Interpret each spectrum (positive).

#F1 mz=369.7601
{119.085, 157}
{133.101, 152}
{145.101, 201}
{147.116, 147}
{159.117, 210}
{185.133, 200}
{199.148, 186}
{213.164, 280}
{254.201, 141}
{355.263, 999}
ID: Fragments with one fitting formula: 159.117 C12H15+, 147.116 C11H15+, 145.101 C11H13+, 133.101 C10H13+, 119.085 C9H11+. No formula scored well. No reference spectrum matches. It comes off at 271 s.

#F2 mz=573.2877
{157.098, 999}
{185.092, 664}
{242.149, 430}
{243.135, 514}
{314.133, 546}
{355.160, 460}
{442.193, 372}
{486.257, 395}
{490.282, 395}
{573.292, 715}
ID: No formula scored well. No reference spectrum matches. It comes off at 141 s.

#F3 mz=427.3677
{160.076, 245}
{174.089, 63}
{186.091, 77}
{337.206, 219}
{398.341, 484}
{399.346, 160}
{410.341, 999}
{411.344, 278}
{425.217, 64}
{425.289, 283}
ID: Precursor loses NH3 to 410.341. Tentative formulas, best first: C28H47N2O+, score 0.93. If right, neutral C28H46N2O, [M+H]+. If C28H47N2O+: assigned ions: 410.341 C28H44NO+, 398.341 C27H44NO+, 186.091 C12H12NO+, 160.076 C10H10NO+. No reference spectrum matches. It comes off at 453 s.

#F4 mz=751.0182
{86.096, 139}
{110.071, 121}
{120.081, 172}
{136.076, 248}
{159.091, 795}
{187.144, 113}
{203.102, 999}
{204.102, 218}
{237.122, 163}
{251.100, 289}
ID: Fragments with one fitting formula: 159.091 C10H11N2+, 136.076 C8H10NO+, 110.071 C5H8N3+, 86.096 C5H12N+. Possible markers: 159.091 (tryptophan immonium), 136.076 (tyrosine immonium). No formula scored well. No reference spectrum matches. It comes off at 250 s.

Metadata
Source: Mus musculus
MS platform: impact
Preparation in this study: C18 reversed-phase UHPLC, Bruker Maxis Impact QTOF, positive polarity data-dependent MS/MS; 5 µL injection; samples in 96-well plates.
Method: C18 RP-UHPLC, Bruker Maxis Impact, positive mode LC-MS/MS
